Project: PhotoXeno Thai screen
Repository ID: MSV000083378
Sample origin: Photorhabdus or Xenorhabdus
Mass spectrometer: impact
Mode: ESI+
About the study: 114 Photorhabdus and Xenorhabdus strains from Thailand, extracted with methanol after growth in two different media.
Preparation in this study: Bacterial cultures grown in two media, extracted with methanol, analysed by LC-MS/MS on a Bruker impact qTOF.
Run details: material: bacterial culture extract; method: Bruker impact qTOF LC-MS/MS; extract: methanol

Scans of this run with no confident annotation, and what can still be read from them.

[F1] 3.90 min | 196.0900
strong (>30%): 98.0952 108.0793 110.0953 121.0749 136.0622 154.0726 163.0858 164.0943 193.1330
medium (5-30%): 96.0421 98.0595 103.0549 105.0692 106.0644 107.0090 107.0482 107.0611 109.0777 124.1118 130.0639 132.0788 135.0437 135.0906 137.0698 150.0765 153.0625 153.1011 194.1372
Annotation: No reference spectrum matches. No formula scored well.

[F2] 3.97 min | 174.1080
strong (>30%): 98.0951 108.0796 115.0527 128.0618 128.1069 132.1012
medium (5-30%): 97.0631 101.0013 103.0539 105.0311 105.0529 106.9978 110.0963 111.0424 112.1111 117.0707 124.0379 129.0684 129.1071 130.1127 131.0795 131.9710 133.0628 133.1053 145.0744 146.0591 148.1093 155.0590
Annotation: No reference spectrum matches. No formula scored well.

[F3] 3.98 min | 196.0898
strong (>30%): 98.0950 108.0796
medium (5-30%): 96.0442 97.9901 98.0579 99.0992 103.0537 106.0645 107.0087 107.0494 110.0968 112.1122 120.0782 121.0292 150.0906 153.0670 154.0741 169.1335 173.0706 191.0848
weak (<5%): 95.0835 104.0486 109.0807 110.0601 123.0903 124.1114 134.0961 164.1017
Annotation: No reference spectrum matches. No formula scored well. Fragments with one fitting formula: 110.0968 C7H12N+.

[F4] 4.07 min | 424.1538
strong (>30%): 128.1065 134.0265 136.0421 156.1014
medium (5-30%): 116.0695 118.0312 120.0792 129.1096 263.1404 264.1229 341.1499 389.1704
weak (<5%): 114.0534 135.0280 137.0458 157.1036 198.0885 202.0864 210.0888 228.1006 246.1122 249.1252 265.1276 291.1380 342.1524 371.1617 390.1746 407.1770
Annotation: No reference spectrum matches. Ranked ion formulas (unconfirmed): C24H26NO4S+ (score 0.28, explains 86%). Fragments with one fitting formula: 116.0695 C5H10NO2+.

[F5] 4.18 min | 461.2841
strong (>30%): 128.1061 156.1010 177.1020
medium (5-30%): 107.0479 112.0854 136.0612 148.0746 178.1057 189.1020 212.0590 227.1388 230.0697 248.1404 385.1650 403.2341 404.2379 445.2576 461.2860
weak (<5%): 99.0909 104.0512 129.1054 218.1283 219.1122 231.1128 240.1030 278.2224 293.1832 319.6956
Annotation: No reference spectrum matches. Ranked ion formulas (unconfirmed): C22H41N2O8+ (score 0.14, explains 90%).

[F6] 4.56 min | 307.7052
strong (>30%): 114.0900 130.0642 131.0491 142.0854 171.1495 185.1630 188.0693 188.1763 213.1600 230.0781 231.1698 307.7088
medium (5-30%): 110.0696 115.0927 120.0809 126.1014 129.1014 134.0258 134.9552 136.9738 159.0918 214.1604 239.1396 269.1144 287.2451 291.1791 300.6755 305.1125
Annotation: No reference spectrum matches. No formula scored well.

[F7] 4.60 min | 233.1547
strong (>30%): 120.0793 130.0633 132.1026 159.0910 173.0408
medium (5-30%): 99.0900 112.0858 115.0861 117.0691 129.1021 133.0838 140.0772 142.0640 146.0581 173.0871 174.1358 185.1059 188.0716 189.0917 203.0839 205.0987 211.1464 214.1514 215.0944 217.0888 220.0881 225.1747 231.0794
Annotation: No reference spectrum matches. No formula scored well.

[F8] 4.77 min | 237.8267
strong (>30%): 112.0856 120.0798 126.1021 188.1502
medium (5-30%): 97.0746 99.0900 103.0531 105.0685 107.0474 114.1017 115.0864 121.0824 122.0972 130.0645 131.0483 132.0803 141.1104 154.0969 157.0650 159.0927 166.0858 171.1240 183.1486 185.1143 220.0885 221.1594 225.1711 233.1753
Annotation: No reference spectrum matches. No formula scored well.

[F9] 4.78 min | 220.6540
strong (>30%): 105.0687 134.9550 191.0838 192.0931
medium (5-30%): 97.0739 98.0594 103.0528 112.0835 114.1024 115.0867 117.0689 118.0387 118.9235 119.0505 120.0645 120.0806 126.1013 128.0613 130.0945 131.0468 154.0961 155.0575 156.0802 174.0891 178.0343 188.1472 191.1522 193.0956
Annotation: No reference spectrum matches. No formula scored well.

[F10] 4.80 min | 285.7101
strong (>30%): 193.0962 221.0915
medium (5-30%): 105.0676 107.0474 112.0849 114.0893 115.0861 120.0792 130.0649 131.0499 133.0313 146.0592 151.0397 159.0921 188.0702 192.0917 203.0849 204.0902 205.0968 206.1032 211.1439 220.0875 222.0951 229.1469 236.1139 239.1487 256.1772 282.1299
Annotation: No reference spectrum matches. No formula scored well.

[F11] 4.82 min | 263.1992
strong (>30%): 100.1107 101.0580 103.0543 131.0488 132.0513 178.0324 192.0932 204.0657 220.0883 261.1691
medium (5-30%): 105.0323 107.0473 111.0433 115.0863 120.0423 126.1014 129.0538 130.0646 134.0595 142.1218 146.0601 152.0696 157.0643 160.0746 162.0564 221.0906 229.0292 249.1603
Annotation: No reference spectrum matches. No formula scored well. Fragments with one fitting formula: 115.0863 C5H11N2O+, 100.1107 C6H14N+.

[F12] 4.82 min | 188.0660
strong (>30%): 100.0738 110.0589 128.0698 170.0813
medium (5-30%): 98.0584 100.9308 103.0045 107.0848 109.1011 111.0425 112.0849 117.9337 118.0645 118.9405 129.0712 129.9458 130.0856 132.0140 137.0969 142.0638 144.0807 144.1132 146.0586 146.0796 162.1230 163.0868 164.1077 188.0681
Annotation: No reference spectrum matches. Ranked ion formulas (unconfirmed): C6H10N3O4+ (score 0.40, explains 36%).

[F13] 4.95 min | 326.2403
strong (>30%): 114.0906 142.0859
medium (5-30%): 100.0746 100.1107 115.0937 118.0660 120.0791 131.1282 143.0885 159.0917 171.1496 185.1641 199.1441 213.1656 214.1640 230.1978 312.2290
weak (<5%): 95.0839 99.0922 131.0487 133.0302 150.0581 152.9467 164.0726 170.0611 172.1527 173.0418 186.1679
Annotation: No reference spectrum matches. Ranked ion formulas (unconfirmed): C17H32N3O3+ (score 0.23, explains 78%). Fragments with one fitting formula: 131.1282 C5H15N4+, 100.1107 C6H14N+.

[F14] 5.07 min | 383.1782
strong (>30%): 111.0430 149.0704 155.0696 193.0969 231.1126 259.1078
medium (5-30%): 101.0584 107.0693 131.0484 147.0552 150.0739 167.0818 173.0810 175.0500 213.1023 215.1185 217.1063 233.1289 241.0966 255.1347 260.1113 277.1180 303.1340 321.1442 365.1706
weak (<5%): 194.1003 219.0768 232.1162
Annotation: Likely formula C18H26N2O7 ([M+H]+, ion C18H27N2O7+). A better scan would help confirm this. Confidence 0.84.
Annotated peaks: 101.0584: C5H9O2+; 107.0693: C4H11O3+; 111.0430: C6H7O2+; 131.0484: C9H7O+; 147.0552: C8H7N2O+; 149.0704: C8H9N2O+; 155.0696: C8H11O3+; 167.0818: C8H11N2O2+; 173.0810: C8H13O4+; 175.0500: C9H7N2O2+; 193.0969: C10H13N2O2+; 215.1185: C13H15N2O+; 217.1063: C10H17O5+; 231.1126: C13H15N2O2+; 233.1289: C13H17N2O2+; 277.1180: C14H17N2O4+; 303.1340: C16H19N2O4+; 321.1442: C16H21N2O5+; 365.1706: C18H25N2O6+

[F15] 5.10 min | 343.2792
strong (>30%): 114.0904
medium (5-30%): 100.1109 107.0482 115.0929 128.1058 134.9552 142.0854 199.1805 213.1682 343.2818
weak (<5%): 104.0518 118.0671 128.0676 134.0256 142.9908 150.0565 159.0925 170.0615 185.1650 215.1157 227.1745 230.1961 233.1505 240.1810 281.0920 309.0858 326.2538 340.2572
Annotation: Ion formula probably C16H35N6O2+. A better scan would help confirm this. Confidence 0.69.
Annotated peaks: 100.1109: C6H14N+; 107.0482: C7H7O+; 114.0904: C6H12NO+; 128.1058: C7H14NO+; 142.0854: C7H12NO2+; 159.0925: C10H11N2+; 185.1650: C10H21N2O+; 199.1805: C11H23N2O+; 213.1682: C10H21N4O+; 230.1961: C10H24N5O+; 343.2818: C16H35N6O2+ precursor

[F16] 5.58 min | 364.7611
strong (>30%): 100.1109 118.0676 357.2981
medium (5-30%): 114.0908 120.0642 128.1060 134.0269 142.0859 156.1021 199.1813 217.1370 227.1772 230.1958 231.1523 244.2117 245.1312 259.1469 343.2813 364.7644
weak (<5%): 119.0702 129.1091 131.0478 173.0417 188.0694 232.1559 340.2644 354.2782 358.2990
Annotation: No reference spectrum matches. No formula scored well. Fragments with one fitting formula: 120.0642 C4H10NO3+, 100.1109 C6H14N+.

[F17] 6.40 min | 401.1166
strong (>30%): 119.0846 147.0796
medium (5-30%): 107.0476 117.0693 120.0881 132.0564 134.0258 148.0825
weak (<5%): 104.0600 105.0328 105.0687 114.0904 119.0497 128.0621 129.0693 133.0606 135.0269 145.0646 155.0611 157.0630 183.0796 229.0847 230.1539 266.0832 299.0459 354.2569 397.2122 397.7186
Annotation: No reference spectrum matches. Ranked ion formulas (unconfirmed): C16H21N2O10+ (score 0.28, explains 91%).

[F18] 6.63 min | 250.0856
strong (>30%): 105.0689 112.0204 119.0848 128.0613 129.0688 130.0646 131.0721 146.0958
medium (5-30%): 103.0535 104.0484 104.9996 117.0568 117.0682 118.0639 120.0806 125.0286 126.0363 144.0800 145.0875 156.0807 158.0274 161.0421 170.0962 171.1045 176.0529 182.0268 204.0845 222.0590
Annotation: Likely formula C13H15NO2S ([M+H]+, ion C13H16NO2S+). A better scan would help confirm this. Confidence 0.70.
Annotated peaks: 103.0535: C8H7+; 104.0484: C7H6N+; 104.9996: C3H5O2S+; 105.0689: C8H9+; 112.0204: C5H6NS+; 117.0682: C9H9+; 118.0639: C8H8N+; 119.0848: C9H11+; 120.0806: C8H10N+; 126.0363: C6H8NS+; 129.0688: C10H9+; 130.0646: C9H8N+; 144.0800: C10H10N+; 146.0958: C10H12N+; 156.0807: C11H10N+; 158.0274: C6H8NO2S+; 161.0421: C10H9S+; 170.0962: C12H12N+; 176.0529: C10H10NS+; 182.0268: C8H8NO2S+; 204.0845: C12H14NS+; 222.0590: C11H12NO2S+

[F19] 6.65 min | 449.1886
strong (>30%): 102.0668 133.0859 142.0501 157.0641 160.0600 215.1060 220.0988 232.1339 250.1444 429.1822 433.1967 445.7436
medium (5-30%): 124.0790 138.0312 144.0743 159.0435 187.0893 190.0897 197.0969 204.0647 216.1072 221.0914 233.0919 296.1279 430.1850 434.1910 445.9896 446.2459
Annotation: [M+H]+ of C22H28N2O8; a weak lead is CC(=O)NC1CC(=O)OC1C(O)C(=O)NC(CC(C)C)C1Cc2cccc(O)c2C(=O)O1 or something close to it. A better scan would help confirm this. Confidence 0.51.
Structure candidates for C22H28N2O8 [M+H]+, most likely first: CC(=O)NC1CC(=O)OC1C(O)C(=O)NC(CC(C)C)C1Cc2cccc(O)c2C(=O)O1 (0.34); none of these (0.66)
Annotated peaks: 142.0501: C6H8NO3+; 157.0641: C11H9O+; 159.0435: C10H7O2+; 160.0600: C6H10NO4+; 197.0969: C14H13O+; 204.0647: C11H10NO3+; 215.1060: C14H15O2+; 221.0914: C11H13N2O3+; 232.1339: C14H18NO2+; 233.0919: C12H13N2O3+; 296.1279: C18H18NO3+
